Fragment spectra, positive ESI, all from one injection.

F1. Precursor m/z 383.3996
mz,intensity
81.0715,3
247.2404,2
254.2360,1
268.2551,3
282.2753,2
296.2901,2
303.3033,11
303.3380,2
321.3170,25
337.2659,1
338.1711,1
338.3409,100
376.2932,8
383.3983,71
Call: Neutral losses: C2H7N to 338.3409. Formula candidates: C24H51N2O+ (32% of fragment height). Retention 4.5 min.

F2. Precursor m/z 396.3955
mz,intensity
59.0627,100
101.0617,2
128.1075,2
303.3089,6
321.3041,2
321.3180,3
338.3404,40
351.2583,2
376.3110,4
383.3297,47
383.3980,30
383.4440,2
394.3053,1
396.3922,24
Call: Best ion formula, uncertain: C24H50N3O+. This ion alone may not settle the call. Much of the strong signal is not assigned to this ion. Retention 4.5 min.

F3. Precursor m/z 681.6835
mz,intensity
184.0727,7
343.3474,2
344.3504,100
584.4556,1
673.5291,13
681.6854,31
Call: Formula candidates: C43H89N2O3+ (61% of fragment height). Retention 4.6 min.

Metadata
Run details: run type: pooled QC
Data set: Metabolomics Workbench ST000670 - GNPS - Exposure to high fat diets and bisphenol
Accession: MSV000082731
